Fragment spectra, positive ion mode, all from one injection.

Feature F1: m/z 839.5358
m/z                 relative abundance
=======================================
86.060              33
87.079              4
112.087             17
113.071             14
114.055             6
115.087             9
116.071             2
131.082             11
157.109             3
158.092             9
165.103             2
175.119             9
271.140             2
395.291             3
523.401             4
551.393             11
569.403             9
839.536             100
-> Small ions: 158.092 C6H12N3O2+, 131.082 C5H11N2O2+, 116.071 C5H10NO2+, 115.087 C5H11N2O+, 114.055 C5H8NO2+, 113.071 C5H9N2O+, 112.087 C5H10N3+, 86.060 C4H8NO+. Eluted at 4.5 min.

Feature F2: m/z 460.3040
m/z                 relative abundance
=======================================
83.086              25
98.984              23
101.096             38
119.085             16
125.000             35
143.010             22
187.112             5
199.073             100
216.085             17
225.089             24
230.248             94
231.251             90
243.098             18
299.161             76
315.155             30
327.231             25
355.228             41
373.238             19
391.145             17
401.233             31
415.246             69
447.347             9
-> Mass differences fit C2H7N to 415.246. Small ions: 119.085 C9H11+, 101.096 C6H13O+, 83.086 C6H11+. Eluted at 4.7 min.

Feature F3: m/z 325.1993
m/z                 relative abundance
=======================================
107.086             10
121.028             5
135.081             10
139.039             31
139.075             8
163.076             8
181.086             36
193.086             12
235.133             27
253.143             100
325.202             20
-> Tentative composition C18H29O5+. Estimated probability 0.77. Eluted at 4.3 min.
Fragment ions: m/z 107.086 C8H11+ | m/z 121.028 C7H5O2+ | m/z 135.081 C9H11O+ | m/z 139.039 C7H7O3+ | m/z 139.075 C8H11O2+ | m/z 163.076 C10H11O2+ | m/z 181.086 C10H13O3+ | m/z 193.086 C11H13O3+ | m/z 235.133 C14H19O3+ | m/z 253.143 C14H21O4+ | m/z 325.202 C18H29O5+ precursor

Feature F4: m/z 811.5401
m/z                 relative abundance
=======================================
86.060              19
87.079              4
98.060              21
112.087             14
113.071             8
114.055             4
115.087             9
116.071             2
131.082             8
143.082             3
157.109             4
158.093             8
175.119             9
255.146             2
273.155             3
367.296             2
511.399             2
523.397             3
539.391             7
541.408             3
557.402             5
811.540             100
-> Small ions: 143.082 C6H11N2O2+, 131.082 C5H11N2O2+, 116.071 C5H10NO2+, 115.087 C5H11N2O+, 114.055 C5H8NO2+, 113.071 C5H9N2O+, 86.060 C4H8NO+. Eluted at 4.4 min.

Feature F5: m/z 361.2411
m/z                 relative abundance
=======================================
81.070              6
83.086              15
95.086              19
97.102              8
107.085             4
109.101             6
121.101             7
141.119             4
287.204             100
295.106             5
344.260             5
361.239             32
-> Small ions: 121.101 C9H13+, 109.101 C8H13+, 97.102 C7H13+, 95.086 C7H11+, 83.086 C6H11+, 81.070 C6H9+. Ranked ion formulas (unconfirmed): C19H37O4S+ 0.47. Eluted at 4.4 min.

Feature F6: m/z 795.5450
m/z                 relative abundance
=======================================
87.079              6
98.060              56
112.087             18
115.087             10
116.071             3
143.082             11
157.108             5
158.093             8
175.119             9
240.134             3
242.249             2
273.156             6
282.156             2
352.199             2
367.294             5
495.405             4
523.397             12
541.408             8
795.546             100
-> Small ions: 157.108 C6H13N4O+, 143.082 C6H11N2O2+, 115.087 C5H11N2O+, 98.060 C5H8NO+. Eluted at 4.5 min.

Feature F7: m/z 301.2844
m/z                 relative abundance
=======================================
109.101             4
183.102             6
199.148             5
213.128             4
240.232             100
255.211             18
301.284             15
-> C17H37N2O2+; most likely C17H36N2O2 as [M+H]+. No structure assigned. Estimated probability 0.89. Eluted at 4.4 min.
Possible structures for C17H36N2O2 [M+H]+ (probability): lauramidopropyl dimethylamine oxide, CCCCCCCCCCCC(=O)NCCC[N+](C)(C)[O-]: 0.38 | not listed: 0.62
Fragment ions: m/z 109.101 C8H13+ | m/z 240.232 C15H30NO+ | m/z 301.284 C17H37N2O2+ precursor

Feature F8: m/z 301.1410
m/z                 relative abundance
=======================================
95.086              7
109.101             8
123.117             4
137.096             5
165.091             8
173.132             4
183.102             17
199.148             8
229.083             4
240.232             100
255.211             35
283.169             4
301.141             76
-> The ion is C16H22NaO4+. This ion alone may not settle the call. Much of the strong signal is not assigned to this ion. Eluted at 4.4 min.

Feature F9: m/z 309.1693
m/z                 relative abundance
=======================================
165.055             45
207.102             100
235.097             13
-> C17H25O5+; most likely C17H24O5 as [M+H]+. No structure assigned. Estimated probability 0.80. Eluted at 4.7 min.
Possible structures for C17H24O5 [M+H]+ (probability): tert-butyl 5-(3,5-dimethoxyphenyl)-5-oxopentanoate, COc1cc(OC)cc(C(=O)CCCC(=O)OC(C)(C)C)c1: 0.08 | 3-(3,4,5-trimethoxyphenyl)prop-2-enyl 2-methylbutanoate, CCC(C)C(=O)OCC=Cc1cc(OC)c(OC)c(OC)c1: 0.04 | COc1cc(C=CCOC(=O)CC(C)C)cc(OC)c1OC: 0.04 | not listed: 0.84
Fragment ions: m/z 165.055 C9H9O3+ | m/z 207.102 C12H15O3+ | m/z 235.097 C13H15O4+

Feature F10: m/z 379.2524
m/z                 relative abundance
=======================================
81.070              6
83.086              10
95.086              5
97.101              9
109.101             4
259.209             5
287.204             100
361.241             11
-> Mass differences fit H2O to 361.241. Ranked ion formulas (unconfirmed): C20H35N4OS+ 0.64; C19H39O5S+ 0.09. The first would be C20H34N4OS as [M+H]+. Under C20H35N4OS+: main product ions: 361.241 C20H33N4S+, 259.209 C15H31OS+, 109.101 C8H13+, 97.101 C7H13+, 95.086 C7H11+, 83.086 C6H11+, 81.070 C6H9+. Eluted at 4.3 min.

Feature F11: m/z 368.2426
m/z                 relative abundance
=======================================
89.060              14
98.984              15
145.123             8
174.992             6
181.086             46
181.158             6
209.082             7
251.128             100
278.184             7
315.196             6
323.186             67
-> Tentative composition C20H34NO5+. Estimated probability 0.85. Eluted at 4.6 min.
Fragment ions: m/z 145.123 C8H17O2+ | m/z 181.086 C10H13O3+ | m/z 181.158 C12H21O+ | m/z 209.082 C11H13O4+ | m/z 251.128 C14H19O4+ | m/z 315.196 C20H27O3+ | m/z 323.186 C18H27O5+

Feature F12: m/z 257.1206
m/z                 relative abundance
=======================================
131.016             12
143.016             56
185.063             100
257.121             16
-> Tentative composition C13H21O3S+. Estimated probability 0.71. Eluted at 4.3 min.
Fragment ions: m/z 131.016 C5H7O2S+ | m/z 143.016 C6H7O2S+ | m/z 185.063 C9H13O2S+ | m/z 257.121 C13H21O3S+ precursor

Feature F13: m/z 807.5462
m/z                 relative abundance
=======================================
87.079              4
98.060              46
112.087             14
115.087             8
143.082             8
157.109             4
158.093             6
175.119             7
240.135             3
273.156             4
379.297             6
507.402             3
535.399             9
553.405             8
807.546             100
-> Small ions: 143.082 C6H11N2O2+, 115.087 C5H11N2O+, 112.087 C5H10N3+. Eluted at 4.5 min.

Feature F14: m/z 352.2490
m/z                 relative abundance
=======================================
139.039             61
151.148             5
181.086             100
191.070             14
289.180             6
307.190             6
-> Tentative composition C20H34NO4+. Estimated probability 0.90. Eluted at 4.6 min.
Fragment ions: m/z 139.039 C7H7O3+ | m/z 151.148 C11H19+ | m/z 181.086 C10H13O3+ | m/z 191.070 C11H11O3+ | m/z 289.180 C18H25O3+ | m/z 307.190 C18H27O4+

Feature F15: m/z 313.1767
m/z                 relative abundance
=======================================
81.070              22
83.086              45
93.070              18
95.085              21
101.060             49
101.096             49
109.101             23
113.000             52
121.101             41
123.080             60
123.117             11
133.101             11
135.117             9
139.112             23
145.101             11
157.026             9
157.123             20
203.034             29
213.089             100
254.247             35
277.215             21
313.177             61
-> Small ions: 157.123 C9H17O2+, 145.101 C11H13+, 139.112 C9H15O+, 135.117 C10H15+, 133.101 C10H13+, 123.117 C9H15+, 121.101 C9H13+, 109.101 C8H13+, 101.096 C6H13O+, 101.060 C5H9O2+, 95.085 C7H11+, 93.070 C7H9+, 83.086 C6H11+, 81.070 C6H9+. Eluted at 4.7 min.

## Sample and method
Organism: Amycolatopsis
Instrument: Q-Exactive
Study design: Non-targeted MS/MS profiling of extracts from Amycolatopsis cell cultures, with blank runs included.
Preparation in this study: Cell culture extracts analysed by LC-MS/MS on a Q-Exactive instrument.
Method: Q-Exactive LC-MS/MS
Material: cell culture extract
Title: Amycolatopsis Extracts
Repository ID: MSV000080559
